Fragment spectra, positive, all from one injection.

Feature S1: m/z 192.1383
105.0700 19 C8H9+ loss of C4H9NO
133.0648 70 C9H9O+ loss of C3H9N
192.1384 100 C12H18NO+ precursor
Assignment: Composition C12H18NO+; not identified further. Retention time: 1.6 min.
Structure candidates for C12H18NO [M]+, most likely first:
- trimethyl-[2-(4-methylphenyl)-2-oxoethyl]azanium, Cc1ccc(C(=O)C[N+](C)(C)C)cc1: 0.39
- other: 0.61

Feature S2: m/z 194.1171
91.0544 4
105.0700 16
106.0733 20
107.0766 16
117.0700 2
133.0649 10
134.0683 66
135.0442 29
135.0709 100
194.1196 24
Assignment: Ion formula probably C11H16NO2+. A better scan would help confirm this. Retention time: 1.6 min.

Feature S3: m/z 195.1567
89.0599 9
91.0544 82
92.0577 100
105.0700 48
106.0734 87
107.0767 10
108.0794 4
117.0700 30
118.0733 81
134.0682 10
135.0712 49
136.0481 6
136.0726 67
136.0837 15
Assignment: Precursor loses C3H9N to 136.0837. No formula scored well. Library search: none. Retention time: 1.7 min.

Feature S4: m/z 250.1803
85.0285 3 C4H5O2+ loss of C11H19N
105.0699 25 C8H9+ loss of C7H15NO2
117.0699 14 C9H9+ loss of C6H15NO2
119.0860 3 C9H11+ loss of C6H13NO2
131.0857 4 C10H11+ loss of C5H13NO2
133.0649 41 C9H9O+ loss of C6H15NO
145.0650 17
147.0805 5 C10H11O+ loss of C5H13NO
149.0966 4 C10H13O+ loss of C5H11NO
163.0757 20 C10H11O2+ loss of C5H13N
191.0704 60
191.1067 30 C12H15O2+ loss of C3H9N
192.1383 24 C12H18NO+ loss of C3H6O
250.1806 100 C15H24NO2+ precursor
Assignment: C15H24NO2+; most likely C15H23NO2 as [M+H]+. No structure assigned. Retention time: 1.8 min.

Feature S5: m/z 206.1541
105.0700 51 C8H9+ loss of C5H11NO
147.0805 100 C10H11O+ loss of C3H9N
206.1541 84 C13H20NO+ precursor
Assignment: Composition C13H20NO+; not identified further. A better scan would help confirm this. Retention time: 2.0 min.

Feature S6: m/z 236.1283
137.0963 4 C9H13O+ loss of C4H5NO2
155.1066 3
159.0654 7
159.0806 6 C11H11O+ loss of C2H7NO2
165.0913 11 C10H13O2+ loss of C3H5NO
177.0548 100 C10H9O3+ loss of C3H9N
183.1019 4 C10H15O3+ loss of C3H3N
236.1285 29 C13H18NO3+ precursor
Assignment: [M]+ of C13H18NO3; best candidate, uncertain: 2-(3-formylbenzoyl)oxyethyl-trimethylazanium, C[N+](C)(C)CCOC(=O)c1cccc(C=O)c1. Retention time: 2.0 min.
Structure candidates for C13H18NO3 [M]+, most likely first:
- 2-(3-formylbenzoyl)oxyethyl-trimethylazanium, C[N+](C)(C)CCOC(=O)c1cccc(C=O)c1: 0.52
- 2-(4-formylbenzoyl)oxyethyl-trimethylazanium, C[N+](C)(C)CCOC(=O)c1ccc(C=O)cc1: 0.08
- 2-(2-formylbenzoyl)oxyethyl-trimethylazanium, C[N+](C)(C)CCOC(=O)c1ccccc1C=O: 0.07
- other: 0.33

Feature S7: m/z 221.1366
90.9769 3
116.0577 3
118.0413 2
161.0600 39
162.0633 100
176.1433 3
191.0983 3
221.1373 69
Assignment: Composition C13H18NO2+; not identified further. What was isolated is the M+1 isotope of that ion. Retention time: 2.1 min.

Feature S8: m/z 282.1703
79.0548 1 C6H7+
117.0700 10 C9H9+ loss of C6H15NO4
143.0491 3 C10H7O+ loss of C5H17NO3
151.0391 9 C8H7O3+ loss of C7H17NO
158.1344 1
161.0599 12
165.0549 1 C9H9O3+ loss of C6H15NO
175.0753 4
205.0861 2 C12H13O3+ loss of C3H11NO
223.0968 2 C12H15O4+ loss of C3H9N
282.1703 100 C15H24NO4+ precursor
Assignment: Composition C15H24NO4+; not identified further. Retention time: 2.2 min.

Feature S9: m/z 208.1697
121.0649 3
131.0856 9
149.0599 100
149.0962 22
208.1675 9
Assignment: Ion formula probably C13H22NO+. Much of the strong signal is not assigned to this ion. Retention time: 2.2 min.

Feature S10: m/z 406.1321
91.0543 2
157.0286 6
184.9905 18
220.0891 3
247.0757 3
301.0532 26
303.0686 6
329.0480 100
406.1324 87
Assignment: Formula candidates: C23H21ClN3O2+ 0.61; C20H24NO6S+ 0.38. If right, neutral C23H20ClN3O2, [M+H]+. Under C23H21ClN3O2+: peaks explained: 329.0480 C20H10ClN2O+, 303.0686 C19H12ClN2+, 301.0532 C19H10ClN2+. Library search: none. Retention time: 2.6 min.

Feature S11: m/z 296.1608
131.0853 15 C10H11+ loss of C4H11N3O4
143.0855 25 C11H11+ loss of C3H11N3O4
149.0597 10 C9H9O2+ loss of C5H13N3O2
157.0651 26 C11H9O+ loss of C3H13N3O3
164.0942 5
175.0757 34 C11H11O2+ loss of C3H11N3O2
187.0755 5 C12H11O2+ loss of C2H11N3O2
189.0903 5 C12H13O2+ loss of C2H9N3O2
191.0814 22 C10H11N2O2+ loss of C4H11NO2
201.0545 5
233.0922 99 C12H13N2O3+ loss of C2H9NO
233.1150 5
251.1029 100 C12H15N2O4+ loss of C2H7N
296.1564 8
Assignment: Ion formula probably C14H22N3O4+. This ion alone may not settle the call. Retention time: 2.7 min.

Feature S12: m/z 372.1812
91.0542 21 C7H7+
102.0913 7 C5H12NO+
119.0493 13 C8H7O+
131.0489 6 C9H7O+
151.0404 7
249.0916 18
251.1078 8 C17H15O2+ loss of C4H11NO3
267.1007 8
277.0869 13 C18H13O3+ loss of C3H13NO2
295.0961 32 C18H15O4+ loss of C3H11NO
313.0720 7
313.1082 14 C18H17O5+ loss of C3H9N
335.8712 6
372.1827 100 C21H26NO5+ precursor
Assignment: Ion formula probably C21H26NO5+. Retention time: 2.9 min.

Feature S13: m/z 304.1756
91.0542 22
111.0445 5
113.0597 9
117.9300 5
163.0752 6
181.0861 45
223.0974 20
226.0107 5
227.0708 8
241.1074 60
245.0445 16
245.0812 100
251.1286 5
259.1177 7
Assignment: Fragments with one fitting formula: 113.0597 C6H9O2+, 111.0445 C6H7O2+, 91.0542 C7H7+. Commonly read as 91.0542 (benzyl or tropylium), though other structures fit. No formula scored well. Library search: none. Retention time: 3.0 min.

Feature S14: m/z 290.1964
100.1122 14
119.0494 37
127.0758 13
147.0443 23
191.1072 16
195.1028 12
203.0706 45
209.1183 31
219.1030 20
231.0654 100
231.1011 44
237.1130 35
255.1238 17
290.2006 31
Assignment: Fragments with one fitting formula: 127.0758 C7H11O2+, 100.1122 C6H14N+. No formula scored well. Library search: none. Retention time: 3.0 min.

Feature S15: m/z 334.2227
109.0648 10 C7H9O+
121.0647 8 C8H9O+
123.0807 12 C8H11O+
127.0754 18 C7H11O2+
163.0753 14 C10H11O2+ loss of C6H21NO4
165.0912 13 C10H13O2+ loss of C6H19NO4
181.0861 13 C10H13O3+ loss of C6H19NO3
189.1279 8 C13H17O+ loss of C3H15NO5
217.1229 18 C14H17O2+ loss of C2H15NO4
235.1332 100 C14H19O3+ loss of C2H13NO3
253.1434 24 C14H21O4+ loss of C2H11NO2
271.1539 8 C14H23O5+ loss of C2H9NO
275.1282 24
289.1646 23 C14H25O6+ loss of C2H7N
Assignment: Ion formula probably C16H32NO6+. Retention time: 3.1 min.
Structure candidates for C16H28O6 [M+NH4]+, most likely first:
- CCC(CC1(C)CC(CC)C(CC(=O)OC)OO1)C(=O)OC: 0.08
- COC(=O)CCCCC1OC(CC(C)CC(=O)OC)OC1C: 0.04
- other: 0.88

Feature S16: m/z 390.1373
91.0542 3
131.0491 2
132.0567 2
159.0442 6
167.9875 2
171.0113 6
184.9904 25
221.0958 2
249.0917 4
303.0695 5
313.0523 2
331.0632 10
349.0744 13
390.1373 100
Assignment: Precursor loses C3H9N to 331.0632. Fragments with one fitting formula: 91.0542 C7H7+. No formula scored well. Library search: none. Retention time: 3.1 min.

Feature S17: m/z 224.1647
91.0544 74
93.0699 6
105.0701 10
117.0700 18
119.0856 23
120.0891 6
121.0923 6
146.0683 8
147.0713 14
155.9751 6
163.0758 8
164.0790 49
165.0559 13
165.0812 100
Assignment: Fragments with one fitting formula: 119.0856 C9H11+, 105.0701 C8H9+, 93.0699 C7H9+, 91.0544 C7H7+. Commonly read as 91.0544 (benzyl or tropylium), though other structures fit. No formula scored well. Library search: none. Retention time: 3.1 min.

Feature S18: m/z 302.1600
89.0594 4 C4H9O2+
151.0746 3 C9H11O2+ loss of C5H13NO4
179.0706 7
197.0808 35 C10H13O4+ loss of C4H11NO2
199.0760 4 C13H11O2+ loss of CH13NO4
203.1062 4 C13H15O2+ loss of CH9NO4
221.1163 4
239.0920 10 C12H15O5+ loss of C2H9NO
243.0644 14
243.1019 7
249.1142 4
257.1022 34 C12H17O6+ loss of C2H7N
267.1228 5 C14H19O5+ loss of H2O + NH3
302.1610 100 C14H24NO6+ precursor
Assignment: Ion formula probably C14H24NO6+. Retention time: 3.1 min.

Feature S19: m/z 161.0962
99.0440 23
103.0393 9
105.0700 17 C8H9+ loss of C3H4O
115.0539 5 C9H7+ loss of C2H6O
119.9874 7
120.0236 6
128.0621 13 C10H8+•
132.9707 6
133.0647 20 C9H9O+ loss of C2H4
133.1009 11 C10H13+ loss of CO
138.0342 60
143.0856 43 C11H11+ loss of H2O
143.1254 5
161.0961 100 C11H13O+ precursor
Assignment: Ion formula probably C11H13O+. Retention time: 3.4 min.
Structure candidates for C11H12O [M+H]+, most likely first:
- 2,6-dimethyl-2,3-dihydroinden-1-one, Cc1ccc2c(c1)C(=O)C(C)C2: 0.05
- 3-methyl-2-phenyl-2,3-dihydrofuran, CC1C=COC1c1ccccc1: 0.04
- 2-methyl-1,2-dihydro-3-benzoxepine, CC1Cc2ccccc2C=CO1: 0.03
- other: 0.88

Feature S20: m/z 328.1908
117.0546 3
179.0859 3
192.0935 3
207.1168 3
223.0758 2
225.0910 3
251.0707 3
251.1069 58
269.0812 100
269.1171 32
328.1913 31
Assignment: Ion formula probably C20H26NO3+. Retention time: 3.5 min.

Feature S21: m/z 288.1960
133.0649 7 C9H9O+ loss of C9H17NO
157.1015 2 C12H13+ loss of C6H13NO2
185.0964 1
228.0742 4
229.0761 12
229.1227 42 C15H17O2+ loss of C3H9N
235.0969 1
253.1075 1
271.1188 1
288.1961 100 C18H26NO2+ precursor
Assignment: Ion formula probably C18H26NO2+. Retention time: 3.5 min.

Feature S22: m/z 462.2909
87.0442 11 C4H7O2+
89.0598 100 C4H9O2+
101.0598 18 C5H9O2+
133.0860 78 C6H13O3+
145.0860 24 C7H13O3+
177.1122 14 C8H17O4+
189.1127 5 C9H17O4+
195.1228 7 C8H19O5+
207.1231 4
215.1277 3
239.1494 4
251.1491 3
357.2118 3
445.2649 27 C19H41O11+ loss of NH3
Assignment: Tentatively OCCOCCOCCOCCOCCOCCOCCOCCOCCOCO or a related isomer (C19H40O11, [M+NH4]+). Retention time: 3.6 min.
Structure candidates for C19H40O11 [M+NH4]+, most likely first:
- OCCOCCOCCOCCOCCOCCOCCOCCOCC(O)CO (in silico): 0.08
- OCCOCCOCCOCCOCCOCCOCCOCCOCCOCO: 0.03
- other: 0.89

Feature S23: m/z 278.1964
123.0804 14 C8H11O+ loss of C5H17NO4
137.0962 37 C9H13O+ loss of C4H15NO4
141.0910 15 C8H13O2+ loss of C5H15NO3
145.1016 13 C11H13+ loss of C2H15NO5
155.1067 19
165.0916 65 C10H13O2+ loss of C3H15NO3
183.1019 100 C10H15O3+ loss of C3H13NO2
201.0922 11
201.1124 16 C10H17O4+ loss of C3H11NO
219.1018 56
219.1306 10
233.1392 17 C11H21O5+ loss of C2H7N
237.1122 36
243.1223 15
Assignment: Ion formula probably C13H28NO5+. Retention time: 3.7 min.

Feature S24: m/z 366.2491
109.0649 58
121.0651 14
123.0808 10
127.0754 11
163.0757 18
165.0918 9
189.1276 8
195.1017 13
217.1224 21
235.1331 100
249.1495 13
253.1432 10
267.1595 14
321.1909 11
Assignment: Precursor loses C2H7N to 321.1909. Formula candidates: C17H36NO7+ 0.73. Under C17H36NO7+: peaks explained: 321.1909 C15H29O7+, 267.1595 C15H23O4+, 253.1432 C14H21O4+, 249.1495 C15H21O3+, 235.1331 C14H19O3+, 195.1017 C11H15O3+, 189.1276 C13H17O+, 165.0918 C10H13O2+, 163.0757 C10H11O2+, 127.0754 C7H11O2+, 123.0808 C8H11O+, 121.0651 C8H9O+, 109.0649 C7H9O+. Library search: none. Retention time: 3.7 min.

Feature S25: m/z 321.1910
81.0701 14 C6H9+
99.0804 14 C6H11O+
109.0650 99 C7H9O+
121.0650 48 C8H9O+
123.0805 32 C8H11O+ loss of C7H18O6
127.0754 25 C7H11O2+ loss of C8H18O5
163.0755 53 C10H11O2+ loss of C5H18O5
165.0911 22 C10H13O2+ loss of C5H16O5
175.1121 18 C12H15O+ loss of C3H14O6
179.1074 18
189.1276 21 C13H17O+ loss of C2H12O6
217.1226 36 C14H17O2+ loss of CH12O5
235.1333 100 C14H19O3+ loss of CH10O4
321.1898 41 C15H29O7+ precursor
Assignment: C15H29O7+; most likely C15H28O7 as [M+H]+. No structure assigned. Retention time: 3.7 min.

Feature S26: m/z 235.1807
86.0966 100 C5H12N+ loss of C9H11NO
101.0598 6
130.0736 4
131.0855 10 C10H11+ loss of C4H12N2O
132.0889 18
143.0342 4
147.0806 3
148.0842 6
163.0757 4
175.0753 3
176.0790 5
179.1075 5
218.1105 4
235.1807 32 C14H23N2O+ precursor
Assignment: C14H23N2O+; most likely C14H22N2O as [M+H]+. No structure assigned. Likely class: Benzene and substituted derivatives. Retention time: 3.8 min.

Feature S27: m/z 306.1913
100.0758 100 C5H10NO+
115.0752 11 C6H11O2+ loss of C8H17NO4
119.0490 14 C8H7O+ loss of C6H21NO5
125.0600 9 C7H9O2+ loss of C7H19NO4
173.0961 12 C12H13O+ loss of C2H15NO5
176.1063 11 C11H14NO+ loss of C3H14O5
183.1023 9
190.1225 18 C12H16NO+ loss of C2H12O5
207.1378 18 C13H19O2+ loss of CH9NO4
247.0960 10
247.1326 11
253.1422 9
261.1155 13
271.1169 15
Assignment: C14H28NO6+; most likely C14H27NO6 as [M+H]+. No structure assigned. Retention time: 3.9 min.

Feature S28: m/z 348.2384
107.0856 35 C8H11+
109.1012 8 C8H13+
117.0547 90 C5H9O3+
123.1169 9 C9H15+
133.1013 32 C10H13+
145.0495 83 C6H9O4+
151.1120 15 C10H15O+ loss of C7H19NO5
169.0857 7 C9H13O3+ loss of C8H21NO3
191.1064 6 C12H15O2+ loss of C5H19NO4
213.0909 8
227.0700 9
250.1406 6
267.1594 100 C15H23O4+ loss of C2H11NO2
285.1700 8 C15H25O5+ loss of C2H9NO
Assignment: C17H34NO6+; most likely C17H30O6 as [M+NH4]+. No structure assigned. Retention time: 4.0 min.

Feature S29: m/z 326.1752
91.0545 10 C7H7+
103.0394 19 C4H7O3+
105.0337 11 C7H5O+
107.0493 16 C7H7O+
115.0757 14 C6H11O2+
117.0698 36 C9H9+
161.0601 14 C10H9O2+ loss of C10H15NO
179.0859 13 C14H11+ loss of C6H13NO3
207.0805 9 C15H11O+ loss of C5H13NO2
221.0966 9 C16H13O+ loss of C4H11NO2
223.1121 18 C16H15O+ loss of C4H9NO2
267.0657 47
267.1010 18 C17H15O3+ loss of C3H9N
326.1748 100 C20H24NO3+ precursor
Assignment: Ion formula probably C20H24NO3+. Retention time: 4.2 min.

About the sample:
MS platform: Q Exactive
Run details: run type: blank
Study: Moorea2021 Diel PearlJam Recharge
